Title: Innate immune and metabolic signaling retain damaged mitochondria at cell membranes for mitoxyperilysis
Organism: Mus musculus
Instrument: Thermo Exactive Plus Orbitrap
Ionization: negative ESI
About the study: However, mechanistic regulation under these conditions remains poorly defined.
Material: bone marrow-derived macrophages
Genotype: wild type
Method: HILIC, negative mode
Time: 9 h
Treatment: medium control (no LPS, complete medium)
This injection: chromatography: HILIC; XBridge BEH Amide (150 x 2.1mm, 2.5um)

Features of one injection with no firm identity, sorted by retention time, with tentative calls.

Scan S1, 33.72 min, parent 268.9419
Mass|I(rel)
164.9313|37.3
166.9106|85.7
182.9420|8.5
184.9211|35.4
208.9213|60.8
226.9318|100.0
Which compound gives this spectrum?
Likely inorganic or metal-containing ion.

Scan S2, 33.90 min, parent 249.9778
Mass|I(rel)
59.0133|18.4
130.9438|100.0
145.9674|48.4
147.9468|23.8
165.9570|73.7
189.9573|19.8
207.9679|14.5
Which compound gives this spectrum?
Likely inorganic or metal-containing ion.

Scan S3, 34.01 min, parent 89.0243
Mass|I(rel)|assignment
59.0133|75.0|C2H3O2- (loss of CH2O)
60.9926|33.7|CHO3- (loss of C2H4)
89.0243|100.0|C3H5O3- (precursor)
Best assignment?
C3H5O3-; most likely C3H6O3 as [M-H]-. No structure assigned.
Possible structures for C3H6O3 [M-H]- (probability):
- 0.14 3-hydroxypropionic acid, O=C(O)CCO
- 0.11 Dihydroxyacetone, O=C(CO)CO
- 0.04 oxetane-2,2-diol, OC1(O)CCO1
- 0.71 other

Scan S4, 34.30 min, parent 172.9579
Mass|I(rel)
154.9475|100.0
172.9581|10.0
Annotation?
Likely inorganic or metal-containing ion.

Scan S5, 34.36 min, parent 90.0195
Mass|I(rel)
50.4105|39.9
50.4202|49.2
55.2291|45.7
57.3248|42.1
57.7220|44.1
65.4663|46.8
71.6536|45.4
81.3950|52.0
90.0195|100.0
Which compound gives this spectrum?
Best ion formula, uncertain: C2H4NO3-. A better scan would help confirm this. Some main peaks are unassigned, so the spectrum may be mixed.

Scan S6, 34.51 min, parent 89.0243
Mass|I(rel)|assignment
59.0133|67.1|C2H3O2- (loss of CH2O)
60.9925|35.0|CHO3- (loss of C2H4)
75.9146|2.9|
85.9876|2.7|
89.0243|100.0|C3H5O3- (precursor)
Identity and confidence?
C3H5O3-; most likely C3H6O3 as [M-H]-. No structure assigned.
Possible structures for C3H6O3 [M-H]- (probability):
- 0.49 3-hydroxypropionic acid, O=C(O)CCO
- 0.14 Dihydroxyacetone, O=C(CO)CO
- 0.03 oxetane-2,2-diol, OC1(O)CCO1
- 0.34 other

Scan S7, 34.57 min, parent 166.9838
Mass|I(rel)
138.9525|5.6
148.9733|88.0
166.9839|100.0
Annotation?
Likely inorganic or metal-containing ion. A better scan would help confirm this.

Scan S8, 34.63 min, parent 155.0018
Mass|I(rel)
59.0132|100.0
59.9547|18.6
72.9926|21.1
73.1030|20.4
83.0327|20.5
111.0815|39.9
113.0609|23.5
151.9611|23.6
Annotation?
No annotation.

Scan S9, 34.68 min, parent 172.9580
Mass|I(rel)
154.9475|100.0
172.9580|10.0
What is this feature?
Likely inorganic or metal-containing ion.

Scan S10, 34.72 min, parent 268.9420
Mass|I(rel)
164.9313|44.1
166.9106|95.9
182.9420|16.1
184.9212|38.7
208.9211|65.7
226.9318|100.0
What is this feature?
Likely inorganic or metal-containing ion.

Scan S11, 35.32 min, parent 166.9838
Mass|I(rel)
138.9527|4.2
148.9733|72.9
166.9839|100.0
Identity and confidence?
Reads as iron adduct ion (FeC3H11O2S-).

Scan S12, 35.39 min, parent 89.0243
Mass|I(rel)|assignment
59.0133|49.5|C2H3O2- (loss of CH2O)
59.0420|2.5|
60.0135|2.3|
60.9926|28.6|CHO3- (loss of C2H4)
61.9498|2.2|
71.0133|3.0|C3H3O2- (loss of H2O)
89.0243|100.0|C3H5O3- (precursor)
Which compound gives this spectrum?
C3H5O3-; most likely C3H6O3 as [M-H]-. No structure assigned.
Possible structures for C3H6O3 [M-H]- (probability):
- 0.49 3-hydroxypropionic acid, O=C(O)CCO
- 0.14 Dihydroxyacetone, O=C(CO)CO
- 0.03 oxetane-2,2-diol, OC1(O)CCO1
- 0.34 other

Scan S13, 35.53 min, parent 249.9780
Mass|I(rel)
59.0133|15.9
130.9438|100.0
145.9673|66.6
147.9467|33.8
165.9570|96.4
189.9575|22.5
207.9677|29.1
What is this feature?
Likely inorganic or metal-containing ion.

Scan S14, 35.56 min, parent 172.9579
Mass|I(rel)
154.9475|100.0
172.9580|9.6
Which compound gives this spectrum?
Likely inorganic or metal-containing ion.

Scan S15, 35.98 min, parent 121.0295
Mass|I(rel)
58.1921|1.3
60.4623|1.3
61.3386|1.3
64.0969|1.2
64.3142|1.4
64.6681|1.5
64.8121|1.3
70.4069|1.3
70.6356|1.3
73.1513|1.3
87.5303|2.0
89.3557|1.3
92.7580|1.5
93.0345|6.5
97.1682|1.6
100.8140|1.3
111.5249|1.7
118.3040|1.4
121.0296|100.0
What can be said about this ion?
The ion is C7H5O2-. A better scan would help confirm this.

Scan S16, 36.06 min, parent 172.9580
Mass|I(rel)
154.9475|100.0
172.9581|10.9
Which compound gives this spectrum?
Likely inorganic or metal-containing ion.

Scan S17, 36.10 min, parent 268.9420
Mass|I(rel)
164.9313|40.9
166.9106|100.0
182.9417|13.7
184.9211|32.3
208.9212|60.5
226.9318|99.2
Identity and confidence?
Likely inorganic or metal-containing ion.

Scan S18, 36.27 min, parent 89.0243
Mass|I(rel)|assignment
59.0133|67.2|C2H3O2- (loss of CH2O)
60.9926|40.0|CHO3- (loss of C2H4)
89.0242|100.0|C3H5O3- (precursor)
Annotation?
C3H5O3-; most likely C3H6O3 as [M-H]-. No structure assigned. The spectrum may be mixed.
Possible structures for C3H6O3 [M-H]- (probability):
- 0.23 3-hydroxypropionic acid, O=C(O)CCO
- 0.06 Dihydroxyacetone, O=C(CO)CO
- 0.05 monoethyl carbonate, CCOC(=O)O
- 0.05 oxetane-2,2-diol, OC1(O)CCO1
- 0.61 other

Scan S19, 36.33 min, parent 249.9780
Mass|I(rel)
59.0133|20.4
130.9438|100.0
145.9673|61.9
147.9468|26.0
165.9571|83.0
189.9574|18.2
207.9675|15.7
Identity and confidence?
Likely inorganic or metal-containing ion.
